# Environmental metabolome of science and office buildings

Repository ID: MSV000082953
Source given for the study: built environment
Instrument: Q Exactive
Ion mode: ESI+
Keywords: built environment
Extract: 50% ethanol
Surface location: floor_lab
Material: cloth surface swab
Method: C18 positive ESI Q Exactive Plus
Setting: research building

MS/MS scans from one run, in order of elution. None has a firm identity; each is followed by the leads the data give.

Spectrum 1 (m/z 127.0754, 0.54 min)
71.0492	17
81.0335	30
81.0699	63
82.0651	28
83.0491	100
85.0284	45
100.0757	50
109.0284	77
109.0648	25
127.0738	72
Likely formula C7H10O2 ([M+H]+, ion C7H11O2+). Confidence 0.80.
Peak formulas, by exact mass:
- 109.0648: C7H9O+ (H2O lost)
- 85.0284: C4H5O2+ (C3H6 lost)
- 83.0491: C5H7O+ (C2H4O lost)
- 81.0699: C6H9+ (CH2O2 lost)
- 81.0335: C5H5O+ (C2H6O lost)
- 71.0492: C4H7O+ (C3H4O lost)

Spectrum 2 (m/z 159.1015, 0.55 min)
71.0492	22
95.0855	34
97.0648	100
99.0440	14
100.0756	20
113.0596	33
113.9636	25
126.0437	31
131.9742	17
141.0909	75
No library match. No formula scored well. Neutral losses: H2O to 141.0909, C2H6O to 113.0596, CH2O2 + H2O to 95.0855. By mass alone: 141.0909 C8H13O2+, 113.0596 C6H9O2+, 100.0756 C5H10NO+, 99.0440 C5H7O2+, 97.0648 C6H9O+, 95.0855 C7H11+, 71.0492 C4H7O+.

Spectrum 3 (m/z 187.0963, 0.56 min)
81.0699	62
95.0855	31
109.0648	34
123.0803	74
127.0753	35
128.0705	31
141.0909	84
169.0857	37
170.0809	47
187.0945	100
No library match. No formula scored well. Neutral losses: H2O to 169.0857, CH2O2 to 141.0909, C2H4O2 to 127.0753, CH2O2 + H2O to 123.0803. By mass alone: 141.0909 C8H13O2+, 128.0705 C6H10NO2+, 127.0753 C7H11O2+, 123.0803 C8H11O+, 109.0648 C7H9O+, 95.0855 C7H11+, 81.0699 C6H9+.

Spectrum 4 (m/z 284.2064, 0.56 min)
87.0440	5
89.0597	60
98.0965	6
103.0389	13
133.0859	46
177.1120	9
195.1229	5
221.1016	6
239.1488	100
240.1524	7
Tentatively 3,6,9,12,15-Pentaoxaheptadecan-1-ol, CCOCCOCCOCCOCCOCCO (C12H26O6, [M+NH4]+). Class: Organooxygen compounds. Confidence 0.53.
Peak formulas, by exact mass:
- 239.1488: C10H23O6+ (C2H7N lost)
- 195.1229: C8H19O5+ (C4H11NO lost)
- 133.0859: C6H13O3+
- 103.0389: C4H7O3+
- 89.0597: C4H9O2+
- 87.0440: C4H7O2+
Possible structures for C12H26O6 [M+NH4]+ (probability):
- 3,6,9,12,15-Pentaoxaheptadecan-1-ol, CCOCCOCCOCCOCCOCCO (0.53)
- something else (0.47)

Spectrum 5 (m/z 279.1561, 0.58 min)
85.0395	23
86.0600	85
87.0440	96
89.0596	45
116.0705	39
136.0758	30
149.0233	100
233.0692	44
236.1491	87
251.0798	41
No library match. No formula scored well. Neutral losses: HNCO to 236.1491. By mass alone: 116.0705 C5H10NO2+, 89.0596 C4H9O2+, 87.0440 C4H7O2+, 86.0600 C4H8NO+, 85.0395 C3H5N2O+.

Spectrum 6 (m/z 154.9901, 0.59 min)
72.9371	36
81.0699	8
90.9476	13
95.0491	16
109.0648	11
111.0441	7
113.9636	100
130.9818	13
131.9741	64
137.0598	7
Likely iron adduct ion: FeC4H7N2O+. Confidence 0.89.

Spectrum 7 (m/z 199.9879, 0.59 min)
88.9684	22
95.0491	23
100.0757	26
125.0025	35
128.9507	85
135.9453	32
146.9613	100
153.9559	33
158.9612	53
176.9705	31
Likely iron adduct ion: FeC5H8N2O3+. Confidence 0.95.

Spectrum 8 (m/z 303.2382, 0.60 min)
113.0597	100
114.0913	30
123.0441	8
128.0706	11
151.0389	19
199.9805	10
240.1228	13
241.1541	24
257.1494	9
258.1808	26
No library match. No formula scored well. Neutral losses: C2H7N to 258.1808. By mass alone: 128.0706 C6H10NO2+, 114.0913 C6H12NO+.

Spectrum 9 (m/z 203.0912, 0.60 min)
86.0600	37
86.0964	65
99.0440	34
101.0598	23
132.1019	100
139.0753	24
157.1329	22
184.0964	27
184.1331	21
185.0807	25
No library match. No formula scored well. Neutral losses: H2O to 185.0807, CH2O2 + H2O to 139.0753. By mass alone: 101.0598 C5H9O2+, 99.0440 C5H7O2+, 86.0600 C4H8NO+.

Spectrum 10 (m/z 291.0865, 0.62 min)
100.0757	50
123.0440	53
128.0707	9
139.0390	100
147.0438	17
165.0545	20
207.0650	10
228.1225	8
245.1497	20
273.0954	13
Likely formula C15H14O6 ([M+H]+, ion C15H15O6+). Class: Flavonoids. Confidence 0.90.
Peak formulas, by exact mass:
- 207.0650: C11H11O4+ (C4H4O2 lost)
- 165.0545: C9H9O3+
- 147.0438: C9H7O2+
- 139.0390: C7H7O3+
- 123.0440: C7H7O2+
Possible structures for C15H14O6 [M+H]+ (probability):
- epicatechin, Oc1cc(O)c2c(c1)OC(c1ccc(O)c(O)c1)C(O)C2 (0.34)
- 2-(2,3-dihydroxyphenyl)-3,4-dihydro-2H-chromene-3,5,7-triol, Oc1cc(O)c2c(c1)OC(c1cccc(O)c1O)C(O)C2 (0.07)
- something else (0.59)

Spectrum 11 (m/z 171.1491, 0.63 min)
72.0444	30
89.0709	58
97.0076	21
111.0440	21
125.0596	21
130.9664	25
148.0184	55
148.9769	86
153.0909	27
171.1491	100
Composition C9H19N2O+; not identified further. This scan alone may not settle the call. Much of the strong signal is not assigned to this ion.

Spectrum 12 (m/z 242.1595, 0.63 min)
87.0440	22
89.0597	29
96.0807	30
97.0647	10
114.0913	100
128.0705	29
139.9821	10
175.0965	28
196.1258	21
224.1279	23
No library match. No formula scored well.

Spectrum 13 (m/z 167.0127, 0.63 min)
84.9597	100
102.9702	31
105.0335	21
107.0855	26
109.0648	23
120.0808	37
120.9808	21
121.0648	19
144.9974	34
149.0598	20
Reads as inorganic or metal-containing ion. This scan alone may not settle the call. Confidence 0.78.

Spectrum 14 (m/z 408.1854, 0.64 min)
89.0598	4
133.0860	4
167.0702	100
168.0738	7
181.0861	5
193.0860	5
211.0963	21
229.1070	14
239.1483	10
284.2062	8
Tentatively COc1cc(CC(O)CO)cc(OC)c1OC1OC(CO)C(O)C(O)C1O or a related isomer (C17H26O10, [M+NH4]+). Confidence 0.52.
Peak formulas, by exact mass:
- 239.1483: C10H23O6+
- 229.1070: C11H17O5+
- 211.0963: C11H15O4+
- 193.0860: C11H13O3+
- 181.0861: C10H13O3+
- 167.0702: C9H11O3+
- 133.0860: C6H13O3+
- 89.0598: C4H9O2+
Possible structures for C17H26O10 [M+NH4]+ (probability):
- COc1cc(CC(O)CO)cc(OC)c1OC1OC(CO)C(O)C(O)C1O (0.52)
- Todatriol glucoside, COc1cc(CC(O)COC2OC(CO)C(O)C(O)C2O)cc(O)c1OC (0.10)
- COc1cc(CC(O)COC2OC(CO)C(O)C(O)C2O)cc(OC)c1O (0.06)
- something else (0.32)

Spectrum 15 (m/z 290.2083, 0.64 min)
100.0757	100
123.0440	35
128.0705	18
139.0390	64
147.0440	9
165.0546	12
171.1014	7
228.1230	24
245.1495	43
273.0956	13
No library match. No formula scored well. Neutral losses: C2H7N to 245.1495. By mass alone: 171.1014 C9H15O3+, 128.0705 C6H10NO2+, 100.0757 C5H10NO+.

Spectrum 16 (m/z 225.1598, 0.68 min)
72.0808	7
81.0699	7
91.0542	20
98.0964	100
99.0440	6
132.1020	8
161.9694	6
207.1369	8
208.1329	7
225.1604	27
Likely formula C12H20N2O2 ([M+H]+, ion C12H21N2O2+). Confidence 0.71.
Peak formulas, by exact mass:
- 225.1604: precursor
- 208.1329: C12H18NO2+ (NH3 lost)
- 132.1020: C6H14NO2+ (C6H7N lost)
- 99.0440: C5H7O2+
- 98.0964: C6H12N+
- 91.0542: C7H7+
- 81.0699: C6H9+
- 72.0808: C4H10N+

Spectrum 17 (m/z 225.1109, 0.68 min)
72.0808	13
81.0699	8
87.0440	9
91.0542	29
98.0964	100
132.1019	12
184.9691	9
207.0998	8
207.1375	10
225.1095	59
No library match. No formula scored well. By mass alone: 132.1019 C6H14NO2+, 91.0542 C7H7+, 87.0440 C4H7O2+, 81.0699 C6H9+, 72.0808 C4H10N+.

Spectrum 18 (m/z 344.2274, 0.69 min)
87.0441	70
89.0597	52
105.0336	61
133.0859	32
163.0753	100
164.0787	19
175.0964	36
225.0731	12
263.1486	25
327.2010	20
Likely heptaethylene glycol, OCCOCCOCCOCCOCCOCCOCCO (C14H30O8, [M+NH4]+). Confidence 0.74.
Peak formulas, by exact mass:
- 327.2010: C14H31O8+ (NH3 lost)
- 263.1486: C12H23O6+ (C2H11NO2 lost)
- 175.0964: C8H15O4+
- 163.0753: C10H11O2+
- 133.0859: C6H13O3+ (piece *CCOCCOCCO)
- 105.0336: C7H5O+
- 89.0597: C4H9O2+ (piece *CCOCCO)
- 87.0441: C4H7O2+
Possible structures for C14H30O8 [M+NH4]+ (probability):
- heptaethylene glycol, OCCOCCOCCOCCOCCOCCOCCO (0.74)
- something else (0.26)

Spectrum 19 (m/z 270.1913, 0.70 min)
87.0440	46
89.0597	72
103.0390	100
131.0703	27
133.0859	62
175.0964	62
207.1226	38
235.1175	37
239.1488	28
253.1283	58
Ion formula probably C11H28NO6+. This ion alone may not settle the call. Confidence 0.82.
Peak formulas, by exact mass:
- 239.1488: C10H23O6+ (CH5N lost)
- 207.1226: C9H19O5+ (C2H9NO lost)
- 175.0964: C8H15O4+ (C3H13NO2 lost)
- 133.0859: C6H13O3+
- 131.0703: C6H11O3+
- 103.0390: C4H7O3+
- 89.0597: C4H9O2+
- 87.0440: C4H7O2+

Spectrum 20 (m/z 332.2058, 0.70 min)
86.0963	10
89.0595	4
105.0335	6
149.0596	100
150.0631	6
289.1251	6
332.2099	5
Likely formula C16H26O6 ([M+NH4]+, ion C16H30NO6+). This scan alone may not settle the call. Confidence 0.71.
Peak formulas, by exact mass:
- 332.2099: precursor
- 149.0596: C9H9O2+
- 105.0335: C7H5O+
- 89.0595: C4H9O2+

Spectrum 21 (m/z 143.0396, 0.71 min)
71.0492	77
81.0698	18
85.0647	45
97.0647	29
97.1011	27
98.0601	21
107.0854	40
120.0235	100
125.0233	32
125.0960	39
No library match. No formula scored well. By mass alone: 98.0601 C5H8NO+, 97.0647 C6H9O+, 81.0698 C6H9+, 71.0492 C4H7O+.

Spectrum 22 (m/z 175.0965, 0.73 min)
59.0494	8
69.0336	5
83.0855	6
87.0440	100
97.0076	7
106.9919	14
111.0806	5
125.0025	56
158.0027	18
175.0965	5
Ion formula probably C8H15O4+. May be an in-source fragment. Confidence 0.77.
Peak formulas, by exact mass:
- 175.0965: precursor
- 111.0806: C7H11O+ (CH2O2 + H2O lost)
- 87.0440: C4H7O2+ (C4H8O2 lost)
- 83.0855: C6H11+ (C2H4O4 lost)
- 69.0336: C4H5O+
- 59.0494: C3H7O+

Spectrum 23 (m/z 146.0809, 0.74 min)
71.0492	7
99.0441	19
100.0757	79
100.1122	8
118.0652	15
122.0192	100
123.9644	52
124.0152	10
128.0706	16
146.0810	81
Likely formula C6H11NO3 ([M+H]+, ion C6H12NO3+).

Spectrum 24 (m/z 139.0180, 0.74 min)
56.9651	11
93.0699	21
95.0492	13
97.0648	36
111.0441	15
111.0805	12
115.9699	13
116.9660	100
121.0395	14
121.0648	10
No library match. No formula scored well.

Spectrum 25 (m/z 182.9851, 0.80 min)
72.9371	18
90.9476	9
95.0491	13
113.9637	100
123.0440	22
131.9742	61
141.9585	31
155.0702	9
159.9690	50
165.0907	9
Likely iron adduct ion: FeC5H7N2O2+. This scan alone may not settle the call. Confidence 0.86.

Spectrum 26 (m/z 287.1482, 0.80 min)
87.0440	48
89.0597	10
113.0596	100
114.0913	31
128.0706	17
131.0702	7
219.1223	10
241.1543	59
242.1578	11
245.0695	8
Ion formula probably C14H23O6+. Confidence 0.74.
Peak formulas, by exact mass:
- 219.1223: C10H19O5+ (C4H4O lost)
- 131.0702: C6H11O3+
- 113.0596: C6H9O2+
- 89.0597: C4H9O2+
- 87.0440: C4H7O2+
Possible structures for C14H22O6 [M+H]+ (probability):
- C=C(C)C(=O)OCCOCCOCCOC(=O)C(=C)C (0.53)
- CC=CC(=O)OCCOCCOCCOC(=O)C=CC (0.03)
- something else (0.44)

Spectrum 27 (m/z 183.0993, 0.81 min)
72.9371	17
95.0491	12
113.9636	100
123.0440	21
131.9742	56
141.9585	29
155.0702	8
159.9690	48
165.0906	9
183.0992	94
Ion formula probably C6H11N6O+. This scan alone may not settle the call. Much of the strong signal is not assigned to this ion.

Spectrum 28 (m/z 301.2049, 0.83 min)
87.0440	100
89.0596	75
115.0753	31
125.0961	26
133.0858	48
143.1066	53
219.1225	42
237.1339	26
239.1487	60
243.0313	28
Tentatively Hexaethylene glycol, OCCOCCOCCOCCOCCOCCO (C12H26O7, [M+NH4]+). What was isolated is the M+1 isotope of that ion. Confidence 0.51.

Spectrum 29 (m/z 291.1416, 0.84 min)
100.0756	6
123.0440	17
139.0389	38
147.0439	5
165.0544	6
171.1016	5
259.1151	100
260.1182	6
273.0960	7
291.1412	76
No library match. Candidate ion formulas, none certain: C11H24NaO7+ (64% of fragment height). Neutral losses: CH4O to 259.1151. By mass alone: 123.0440 C7H7O2+, 100.0756 C5H10NO+.

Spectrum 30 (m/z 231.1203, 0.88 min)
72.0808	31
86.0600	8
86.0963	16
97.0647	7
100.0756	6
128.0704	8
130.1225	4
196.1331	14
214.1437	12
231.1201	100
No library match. No formula scored well. By mass alone: 100.0756 C5H10NO+, 86.0963 C5H12N+, 86.0600 C4H8NO+, 72.0808 C4H10N+.

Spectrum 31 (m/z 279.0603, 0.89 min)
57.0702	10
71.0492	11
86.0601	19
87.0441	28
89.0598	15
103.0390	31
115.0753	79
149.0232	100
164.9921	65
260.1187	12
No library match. No formula scored well. By mass alone: 115.0753 C6H11O2+, 103.0390 C4H7O3+, 89.0598 C4H9O2+, 87.0441 C4H7O2+, 86.0601 C4H8NO+, 71.0492 C4H7O+, 57.0702 C4H9+.

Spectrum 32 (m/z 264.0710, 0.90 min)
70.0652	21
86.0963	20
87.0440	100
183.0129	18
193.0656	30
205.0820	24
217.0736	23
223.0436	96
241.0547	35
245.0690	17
Ion formula probably C9H14NO8+. This scan alone may not settle the call. Confidence 0.82.
Peak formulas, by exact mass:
- 183.0129: C4H7O8+ (C5H7N lost)
- 87.0440: C4H7O2+
- 86.0963: C5H12N+
- 70.0652: C4H8N+

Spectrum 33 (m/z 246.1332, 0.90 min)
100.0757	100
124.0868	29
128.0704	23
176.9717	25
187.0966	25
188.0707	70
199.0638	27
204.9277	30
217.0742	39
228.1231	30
Ion formula probably C11H20NO5+. Confidence 0.89.
Peak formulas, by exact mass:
- 228.1231: C11H18NO4+ (H2O lost)
- 187.0966: C9H15O4+ (C2H5NO lost)
- 128.0704: C6H10NO2+
- 100.0757: C5H10NO+

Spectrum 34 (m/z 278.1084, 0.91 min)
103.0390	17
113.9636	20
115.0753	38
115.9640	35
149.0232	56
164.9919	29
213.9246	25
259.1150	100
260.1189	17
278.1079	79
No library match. No formula scored well.
